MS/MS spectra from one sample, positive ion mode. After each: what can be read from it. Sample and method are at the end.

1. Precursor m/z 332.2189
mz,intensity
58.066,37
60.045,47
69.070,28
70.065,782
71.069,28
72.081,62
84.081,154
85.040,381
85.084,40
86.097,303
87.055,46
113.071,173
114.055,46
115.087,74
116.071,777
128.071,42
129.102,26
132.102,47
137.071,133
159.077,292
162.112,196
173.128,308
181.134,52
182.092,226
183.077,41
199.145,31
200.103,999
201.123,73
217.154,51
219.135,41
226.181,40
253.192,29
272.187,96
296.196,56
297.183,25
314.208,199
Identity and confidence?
Neutral losses: H2O to 314.208. C15H30N3O5+; most likely C15H29N3O5 as [M+H]+. No structure assigned. This scan alone may not settle the call. (p = 0.70). RT = 2.7 min.
Ranked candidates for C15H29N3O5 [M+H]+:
Ile-Ser-Ile, CCC(C)C(N)C(=O)NC(CO)C(=O)NC(C(=O)O)C(C)CC: 0.07
Leu-Ser-Leu, CC(C)CC(N)C(=O)NC(CO)C(=O)NC(CC(C)C)C(=O)O: 0.04
Ile-Ser-Leu, CCC(C)C(N)C(=O)NC(CO)C(=O)NC(CC(C)C)C(=O)O: 0.03
Leu-Ser-Ile, CCC(C)C(NC(=O)C(CO)NC(=O)C(N)CC(C)C)C(=O)O: 0.03
not listed: 0.83

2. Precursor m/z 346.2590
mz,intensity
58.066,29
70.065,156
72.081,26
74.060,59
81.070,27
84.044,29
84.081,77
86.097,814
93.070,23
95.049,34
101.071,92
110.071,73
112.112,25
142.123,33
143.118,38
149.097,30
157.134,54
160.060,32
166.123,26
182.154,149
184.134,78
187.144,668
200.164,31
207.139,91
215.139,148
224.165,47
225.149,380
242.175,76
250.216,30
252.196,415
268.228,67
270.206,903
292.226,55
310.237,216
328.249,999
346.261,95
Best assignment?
Neutral losses: H2O to 328.249, 2 H2O to 310.237. C18H36NO5+; most likely C18H35NO5 as [M+H]+. No structure assigned. This scan alone may not settle the call. (p = 0.86). RT = 2.7 min.
Ranked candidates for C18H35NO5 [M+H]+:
CC1CCCC(C)(O)CCCN(C)C(C)C(O)C(C)(O)COC1=O: 0.05
CC1CNC(C)C(O)C(C)(O)COC(=O)C(C)CCCC(C)(O)C1: 0.03
CCC1OC(=O)C(C)CCCC(C)(O)CCCNC(C)C(O)C1O: 0.03
not listed: 0.89

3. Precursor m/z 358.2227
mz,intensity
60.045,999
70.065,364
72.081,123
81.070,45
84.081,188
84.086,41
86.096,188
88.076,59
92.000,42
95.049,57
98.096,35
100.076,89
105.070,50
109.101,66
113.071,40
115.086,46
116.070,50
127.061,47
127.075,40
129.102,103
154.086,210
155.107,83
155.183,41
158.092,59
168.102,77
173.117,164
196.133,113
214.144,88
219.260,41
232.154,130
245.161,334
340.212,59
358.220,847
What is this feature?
Ion formula probably C18H32NO6+. Another ion of the same compound would help confirm this. (p = 0.61). RT = 2.8 min

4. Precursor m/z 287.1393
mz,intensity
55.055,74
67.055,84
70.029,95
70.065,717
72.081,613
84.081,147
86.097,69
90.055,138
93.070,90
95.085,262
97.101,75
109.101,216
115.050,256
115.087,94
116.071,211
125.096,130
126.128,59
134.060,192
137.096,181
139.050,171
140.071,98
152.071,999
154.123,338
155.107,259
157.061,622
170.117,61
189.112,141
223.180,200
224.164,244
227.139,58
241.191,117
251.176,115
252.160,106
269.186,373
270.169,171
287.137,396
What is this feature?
Ion formula probably C16H19N2O3+. This scan alone may not settle the call. (p = 0.72). RT = 2.8 min.
Ranked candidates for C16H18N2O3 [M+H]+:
O=C(O)C1CC2(C(=O)Nc3ccccc32)C2(CCCC2)N1 (in silico): 0.12
not listed: 0.88

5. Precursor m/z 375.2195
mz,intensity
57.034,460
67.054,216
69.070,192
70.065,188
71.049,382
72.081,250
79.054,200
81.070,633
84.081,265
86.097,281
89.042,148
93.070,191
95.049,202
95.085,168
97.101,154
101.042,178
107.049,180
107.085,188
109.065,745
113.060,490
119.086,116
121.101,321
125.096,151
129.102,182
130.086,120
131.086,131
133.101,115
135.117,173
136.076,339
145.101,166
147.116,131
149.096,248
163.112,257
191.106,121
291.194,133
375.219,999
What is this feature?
Low-mass fragments fit 136.076 C8H10NO+, 113.060 C6H9O2+, 109.065 C7H9O+, 86.097 C5H12N+, 84.081 C5H10N+, 81.070 C6H9+, 71.049 C4H7O+, 57.034 C3H5O+. Often a marker: 136.076 (tyrosine immonium), 86.097 (leucine or isoleucine immonium), 84.081 (lysine or pipecolate immonium); isomers are possible. No confident formula. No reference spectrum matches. RT = 2.8 min

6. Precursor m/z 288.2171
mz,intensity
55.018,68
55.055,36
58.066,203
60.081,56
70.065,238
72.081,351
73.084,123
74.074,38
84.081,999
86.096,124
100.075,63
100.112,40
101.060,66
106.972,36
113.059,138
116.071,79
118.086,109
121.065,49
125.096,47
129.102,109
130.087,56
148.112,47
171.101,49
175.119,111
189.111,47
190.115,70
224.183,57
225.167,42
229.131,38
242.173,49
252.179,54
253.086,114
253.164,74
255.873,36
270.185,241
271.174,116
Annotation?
Main product ions: 84.081 C5H10N+, 72.081 C4H10N+. Ion formula probably C15H30NO4+. (p = 0.80). RT = 2.9 min

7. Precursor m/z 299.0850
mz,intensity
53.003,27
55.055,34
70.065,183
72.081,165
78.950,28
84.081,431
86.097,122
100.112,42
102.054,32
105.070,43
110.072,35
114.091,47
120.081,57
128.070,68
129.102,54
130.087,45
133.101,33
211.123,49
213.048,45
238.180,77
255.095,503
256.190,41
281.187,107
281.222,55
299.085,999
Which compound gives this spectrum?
Neutral losses: CO2 to 255.095. Ion formula probably C16H15N2O2S+. This scan alone may not settle the call. RT = 2.9 min

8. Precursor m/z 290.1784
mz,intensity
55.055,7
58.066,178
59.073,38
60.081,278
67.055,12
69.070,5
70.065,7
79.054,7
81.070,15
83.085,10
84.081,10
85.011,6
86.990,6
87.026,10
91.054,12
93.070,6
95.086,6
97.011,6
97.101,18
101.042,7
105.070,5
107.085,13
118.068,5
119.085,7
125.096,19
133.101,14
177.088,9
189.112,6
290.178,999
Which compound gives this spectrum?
Formula candidates: C14H28NO3S+ (score 0.89, explains 94%). If right, neutral C14H27NO3S, [M+H]+. If C14H28NO3S+: peaks explained: 60.081 C3H10N+, 58.066 C3H8N+. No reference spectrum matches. RT = 2.9 min

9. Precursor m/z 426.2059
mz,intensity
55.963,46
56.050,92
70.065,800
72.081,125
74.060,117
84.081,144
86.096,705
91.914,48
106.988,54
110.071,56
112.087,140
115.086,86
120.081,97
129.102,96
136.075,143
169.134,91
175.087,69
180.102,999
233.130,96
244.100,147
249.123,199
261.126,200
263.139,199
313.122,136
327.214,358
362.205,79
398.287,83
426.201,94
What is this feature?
Main product ions: 263.139 C14H19N2O3+, 249.123 C13H17N2O3+, 244.100 C11H18NO3S+, 180.102 C10H14NO2+, 86.096 C5H12N+, 70.065 C4H8N+. C20H32N3O5S+; most likely C20H31N3O5S as [M+H]+. No structure assigned. (p = 0.78). RT = 2.9 min

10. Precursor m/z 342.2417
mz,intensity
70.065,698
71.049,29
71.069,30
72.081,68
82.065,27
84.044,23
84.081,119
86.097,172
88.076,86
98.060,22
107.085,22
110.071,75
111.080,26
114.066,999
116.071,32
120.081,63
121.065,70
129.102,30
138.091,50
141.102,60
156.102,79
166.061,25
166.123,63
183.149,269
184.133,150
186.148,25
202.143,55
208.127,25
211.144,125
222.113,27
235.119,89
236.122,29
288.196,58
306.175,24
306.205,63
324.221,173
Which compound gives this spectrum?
Low-mass fragments fit 156.102 C8H14NO2+, 121.065 C8H9O+, 114.066 C4H8N3O+, 110.071 C5H8N3+, 88.076 C4H10NO+, 86.097 C5H12N+, 84.081 C5H10N+, 70.065 C4H8N+. Often a marker: 86.097 (leucine or isoleucine immonium), 70.065 (proline immonium); isomers are possible. No confident formula. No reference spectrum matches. RT = 2.9 min

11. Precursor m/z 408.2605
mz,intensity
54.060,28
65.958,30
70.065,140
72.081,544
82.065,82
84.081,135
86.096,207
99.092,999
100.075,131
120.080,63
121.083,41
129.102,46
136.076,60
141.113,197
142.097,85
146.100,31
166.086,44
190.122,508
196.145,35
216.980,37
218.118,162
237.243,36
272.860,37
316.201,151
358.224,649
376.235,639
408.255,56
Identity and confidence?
Neutral losses: CH4O to 376.235. Fragments: 376.235 C19H30N5O3+, 358.224 C19H28N5O2+, 99.092 C5H11N2+, 72.081 C4H10N+. Ion formula probably C20H34N5O4+. (p = 0.53). RT = 3.0 min

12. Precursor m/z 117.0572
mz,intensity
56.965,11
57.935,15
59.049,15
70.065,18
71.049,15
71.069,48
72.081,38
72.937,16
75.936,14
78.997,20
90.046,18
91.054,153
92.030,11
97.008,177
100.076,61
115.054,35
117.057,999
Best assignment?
Neutral losses: HCN to 90.046. No confident formula. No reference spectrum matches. RT = 3.0 min

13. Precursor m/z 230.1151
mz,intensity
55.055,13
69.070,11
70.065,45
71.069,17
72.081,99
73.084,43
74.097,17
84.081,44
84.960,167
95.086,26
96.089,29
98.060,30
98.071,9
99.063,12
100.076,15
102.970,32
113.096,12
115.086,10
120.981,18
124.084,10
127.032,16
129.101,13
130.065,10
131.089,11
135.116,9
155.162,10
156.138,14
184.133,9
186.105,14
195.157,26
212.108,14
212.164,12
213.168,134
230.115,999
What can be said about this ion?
Ion formula probably C12H17NNaO2+. Another ion of the same compound would help confirm this. RT = 3.0 min

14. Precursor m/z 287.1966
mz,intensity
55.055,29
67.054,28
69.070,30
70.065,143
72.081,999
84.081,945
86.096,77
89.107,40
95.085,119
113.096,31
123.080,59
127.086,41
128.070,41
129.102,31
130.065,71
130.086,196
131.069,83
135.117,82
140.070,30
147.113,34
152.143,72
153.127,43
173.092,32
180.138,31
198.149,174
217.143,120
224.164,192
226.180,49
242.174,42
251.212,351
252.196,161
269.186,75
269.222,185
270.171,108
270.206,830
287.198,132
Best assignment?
Neutral losses: NH3 to 270.171. Fragment formulas: 224.164 C13H22NO2+, 130.086 C6H12NO2+, 84.081 C5H10N+, 72.081 C4H10N+. C14H27N2O4+; most likely C14H26N2O4 as [M+H]+. No structure assigned. (p = 0.77). RT = 3.1 min

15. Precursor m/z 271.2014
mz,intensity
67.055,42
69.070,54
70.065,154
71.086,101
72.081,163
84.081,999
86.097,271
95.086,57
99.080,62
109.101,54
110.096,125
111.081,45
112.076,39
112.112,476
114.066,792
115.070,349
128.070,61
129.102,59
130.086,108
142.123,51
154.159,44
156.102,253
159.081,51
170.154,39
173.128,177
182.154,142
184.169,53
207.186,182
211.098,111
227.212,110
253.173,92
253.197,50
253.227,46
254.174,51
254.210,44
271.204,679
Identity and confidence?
Neutral losses: CO2 to 227.212, CH2O2 + H2O to 207.186. Low-mass fragments fit 173.128 C8H17N2O2+, 156.102 C8H14NO2+, 112.112 C7H14N+, 110.096 C7H12N+, 86.097 C5H12N+, 84.081 C5H10N+, 72.081 C4H10N+, 70.065 C4H8N+. Often a marker: 86.097 (leucine or isoleucine immonium), 84.081 (lysine or pipecolate immonium), 70.065 (proline immonium); isomers are possible. No confident formula. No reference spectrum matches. RT = 3.1 min

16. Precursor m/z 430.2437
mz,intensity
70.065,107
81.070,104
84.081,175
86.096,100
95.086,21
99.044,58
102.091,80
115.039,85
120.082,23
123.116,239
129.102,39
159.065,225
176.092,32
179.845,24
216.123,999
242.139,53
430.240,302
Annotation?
Main product ions: 216.123 C10H18NO4+, 123.116 C9H15+. Likely COC(=O)CCC(=O)OCCN1C(C)(C)CC(OC(=O)CCC(=O)OC)CC1(C)C (C21H35NO8, [M+H]+). Likely class: Carboxylic acids and derivatives. (p = 0.76). RT = 3.2 min.
Ranked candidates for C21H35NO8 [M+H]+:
COC(=O)CCC(=O)OCCN1C(C)(C)CC(OC(=O)CCC(=O)OC)CC1(C)C: 0.76
not listed: 0.24

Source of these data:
Source given for the study: environmental samples
Acquired on: Q Exactive
Preparation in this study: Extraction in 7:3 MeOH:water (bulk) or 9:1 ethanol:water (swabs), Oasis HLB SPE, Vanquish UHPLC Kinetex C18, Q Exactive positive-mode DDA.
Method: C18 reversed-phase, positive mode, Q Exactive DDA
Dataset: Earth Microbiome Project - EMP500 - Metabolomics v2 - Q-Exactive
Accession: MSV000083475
